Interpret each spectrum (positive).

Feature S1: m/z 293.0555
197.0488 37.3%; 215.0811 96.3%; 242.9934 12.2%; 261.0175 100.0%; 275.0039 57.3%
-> Tentative composition C7H19O8P2+. Another ion of the same compound would help confirm this. Much of the strong signal is not assigned to this ion. Elutes at 2.5 min.

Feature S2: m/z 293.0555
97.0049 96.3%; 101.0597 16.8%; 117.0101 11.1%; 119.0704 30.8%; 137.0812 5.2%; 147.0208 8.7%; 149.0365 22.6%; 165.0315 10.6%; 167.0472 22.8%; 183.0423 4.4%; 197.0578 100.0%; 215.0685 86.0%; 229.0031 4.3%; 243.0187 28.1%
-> Ranked ion formulas (unconfirmed): C7H19O8P2+, score 0.35; C12H15NaO5P+, score 0.14. Small ions: 137.0812 C5H13O4+, 119.0704 C5H11O3+, 101.0597 C5H9O2+. Elutes at 2.3 min.

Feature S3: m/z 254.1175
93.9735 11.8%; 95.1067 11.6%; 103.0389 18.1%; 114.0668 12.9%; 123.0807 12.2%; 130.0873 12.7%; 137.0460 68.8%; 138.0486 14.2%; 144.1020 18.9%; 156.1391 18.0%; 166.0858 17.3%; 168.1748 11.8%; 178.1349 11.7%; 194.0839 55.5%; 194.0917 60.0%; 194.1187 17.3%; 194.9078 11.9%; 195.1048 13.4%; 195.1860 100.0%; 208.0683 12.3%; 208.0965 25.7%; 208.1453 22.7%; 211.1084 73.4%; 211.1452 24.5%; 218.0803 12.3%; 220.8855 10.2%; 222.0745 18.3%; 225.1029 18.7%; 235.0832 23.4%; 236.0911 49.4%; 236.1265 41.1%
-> Small ions: 156.1391 C9H18NO+, 144.1020 C7H14NO2+, 103.0389 C4H7O3+. Elutes at 2.2 min.

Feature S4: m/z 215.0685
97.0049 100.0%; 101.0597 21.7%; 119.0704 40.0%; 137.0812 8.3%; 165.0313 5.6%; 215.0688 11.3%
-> Tentative composition C6H16O6P+. Elutes at 2.3 min.
Peak assignments: 97.0049 CH6O3P+ | 101.0597 C5H9O2+ | 119.0704 C5H11O3+ (CH5O3P lost) | 165.0313 C5H10O4P+ (CH6O2 lost) | 215.0688 C6H16O6P+ precursor

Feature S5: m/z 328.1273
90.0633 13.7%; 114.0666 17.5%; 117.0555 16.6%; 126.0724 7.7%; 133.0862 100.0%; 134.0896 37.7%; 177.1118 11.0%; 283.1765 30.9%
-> Small ions: 133.0862 C6H13O3+, 117.0555 C5H9O3+, 114.0666 C4H8N3O+. Elutes at 2.4 min.

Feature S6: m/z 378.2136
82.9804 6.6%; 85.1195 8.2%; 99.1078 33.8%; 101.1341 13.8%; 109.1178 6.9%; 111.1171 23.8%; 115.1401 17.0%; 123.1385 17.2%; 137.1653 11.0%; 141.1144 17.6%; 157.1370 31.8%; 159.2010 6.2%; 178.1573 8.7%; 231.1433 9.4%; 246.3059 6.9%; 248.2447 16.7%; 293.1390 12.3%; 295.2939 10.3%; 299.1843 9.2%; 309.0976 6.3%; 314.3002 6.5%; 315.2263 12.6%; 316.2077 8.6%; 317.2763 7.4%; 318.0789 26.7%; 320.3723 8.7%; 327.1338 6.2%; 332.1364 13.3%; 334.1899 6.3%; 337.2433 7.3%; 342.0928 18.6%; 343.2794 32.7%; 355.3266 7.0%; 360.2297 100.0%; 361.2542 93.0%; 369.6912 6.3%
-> Tentative composition C17H32NO8+. A better scan would help confirm this. Much of the strong signal is not assigned to this ion. Elutes at 2.0 min.

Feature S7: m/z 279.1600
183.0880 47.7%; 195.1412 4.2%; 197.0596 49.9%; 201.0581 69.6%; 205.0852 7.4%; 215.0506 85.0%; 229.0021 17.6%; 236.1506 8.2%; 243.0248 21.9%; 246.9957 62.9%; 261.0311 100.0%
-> Tentative composition C16H23O4+. A better scan would help confirm this. Much of the strong signal is not assigned to this ion. Elutes at 2.2 min.

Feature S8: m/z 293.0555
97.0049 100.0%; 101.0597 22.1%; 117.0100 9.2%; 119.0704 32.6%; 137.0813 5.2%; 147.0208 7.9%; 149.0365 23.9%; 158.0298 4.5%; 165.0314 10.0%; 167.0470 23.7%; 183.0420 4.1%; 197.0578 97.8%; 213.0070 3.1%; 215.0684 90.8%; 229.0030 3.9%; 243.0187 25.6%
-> Tentative composition C7H19O8P2+. Another ion of the same compound would help confirm this. Elutes at 2.5 min.
Peak assignments: 97.0049 CH6O3P+ | 101.0597 C5H9O2+ | 119.0704 C5H11O3+ | 137.0813 C5H13O4+ | 147.0208 C5H8O3P+ | 149.0365 C5H10O3P+ | 165.0314 C5H10O4P+ | 167.0470 C5H12O4P+ | 183.0420 C5H12O5P+ | 197.0578 C6H14O5P+ (CH5O3P lost) | 243.0187 C6H13O6P2+ (CH6O2 lost)

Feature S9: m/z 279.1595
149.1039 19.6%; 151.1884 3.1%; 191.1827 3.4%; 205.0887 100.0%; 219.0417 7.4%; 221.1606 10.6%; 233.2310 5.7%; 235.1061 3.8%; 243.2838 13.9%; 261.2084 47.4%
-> Ion formula C16H23O4+; adduct and structure open. A better scan would help confirm this. Much of the strong signal is not assigned to this ion. Elutes at 2.0 min.

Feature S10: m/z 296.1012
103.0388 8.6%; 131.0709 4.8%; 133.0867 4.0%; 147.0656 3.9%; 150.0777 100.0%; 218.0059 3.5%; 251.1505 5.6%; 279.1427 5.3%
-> Small ions: 150.0777 C6H8N5+, 103.0388 C4H7O3+. Elutes at 2.4 min.

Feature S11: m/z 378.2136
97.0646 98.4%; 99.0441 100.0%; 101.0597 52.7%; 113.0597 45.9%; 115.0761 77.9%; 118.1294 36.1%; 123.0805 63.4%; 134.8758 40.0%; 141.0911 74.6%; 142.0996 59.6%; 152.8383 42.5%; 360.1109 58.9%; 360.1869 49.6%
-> Tentative composition C17H32NO8+. A better scan would help confirm this. Elutes at 2.0 min.
Peak assignments: 97.0646 C6H9O+ | 99.0441 C5H7O2+ | 101.0597 C5H9O2+ | 113.0597 C6H9O2+ | 115.0761 C6H11O2+ | 123.0805 C8H11O+ | 141.0911 C8H13O2+

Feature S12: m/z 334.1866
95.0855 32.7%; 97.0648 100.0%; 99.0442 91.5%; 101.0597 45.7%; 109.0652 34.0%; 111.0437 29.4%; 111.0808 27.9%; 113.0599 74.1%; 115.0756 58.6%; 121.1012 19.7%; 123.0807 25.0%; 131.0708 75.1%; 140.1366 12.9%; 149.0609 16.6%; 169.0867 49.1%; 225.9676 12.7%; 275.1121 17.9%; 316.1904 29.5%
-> Tentative composition C15H28NO7+. This spectrum alone may not be enough to confirm it. Elutes at 2.1 min.
Peak assignments: 95.0855 C7H11+ | 97.0648 C6H9O+ | 99.0442 C5H7O2+ | 101.0597 C5H9O2+ | 109.0652 C7H9O+ | 111.0437 C6H7O2+ | 111.0808 C7H11O+ | 113.0599 C6H9O2+ | 115.0756 C6H11O2+ | 121.1012 C9H13+ | 123.0807 C8H11O+ | 131.0708 C6H11O3+ | 149.0609 C9H9O2+ | 169.0867 C9H13O3+ | 275.1121 C12H19O7+ (C3H9N lost)

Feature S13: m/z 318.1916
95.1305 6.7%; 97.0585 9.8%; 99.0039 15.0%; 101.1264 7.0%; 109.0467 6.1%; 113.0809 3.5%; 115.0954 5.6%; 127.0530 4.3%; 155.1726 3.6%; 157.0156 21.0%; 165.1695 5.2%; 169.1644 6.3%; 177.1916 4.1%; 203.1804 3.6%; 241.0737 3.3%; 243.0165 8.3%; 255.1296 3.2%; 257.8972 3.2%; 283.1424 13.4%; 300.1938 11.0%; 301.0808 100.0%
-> Ion formula C15H28NO6+; adduct and structure open. A better scan would help confirm this. Much of the strong signal is not assigned to this ion. Elutes at 2.2 min.

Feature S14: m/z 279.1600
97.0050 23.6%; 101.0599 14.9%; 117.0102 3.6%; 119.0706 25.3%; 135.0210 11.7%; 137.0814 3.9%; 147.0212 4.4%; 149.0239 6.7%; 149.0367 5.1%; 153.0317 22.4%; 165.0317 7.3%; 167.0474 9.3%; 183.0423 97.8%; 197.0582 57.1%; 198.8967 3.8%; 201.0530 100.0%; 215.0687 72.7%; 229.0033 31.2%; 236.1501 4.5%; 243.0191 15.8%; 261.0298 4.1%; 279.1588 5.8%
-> Ion formula C16H23O4+; adduct and structure open. A better scan would help confirm this. Much of the strong signal is not assigned to this ion. Elutes at 2.2 min.

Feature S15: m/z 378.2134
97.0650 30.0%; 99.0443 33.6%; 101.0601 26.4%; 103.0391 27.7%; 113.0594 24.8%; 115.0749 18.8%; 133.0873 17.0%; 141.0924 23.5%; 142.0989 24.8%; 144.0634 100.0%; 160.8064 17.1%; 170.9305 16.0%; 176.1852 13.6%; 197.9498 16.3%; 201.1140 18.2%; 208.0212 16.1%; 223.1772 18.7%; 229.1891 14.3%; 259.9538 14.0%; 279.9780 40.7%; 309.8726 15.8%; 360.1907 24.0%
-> Tentative composition C17H32NO8+. A better scan would help confirm this. Elutes at 2.1 min.

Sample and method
Species: Homo sapiens
MS platform: LTQ Velos ETD
Material: cerebrospinal fluid
Clinical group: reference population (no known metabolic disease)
Method: lipidomics LC-MS/MS positive mode
Data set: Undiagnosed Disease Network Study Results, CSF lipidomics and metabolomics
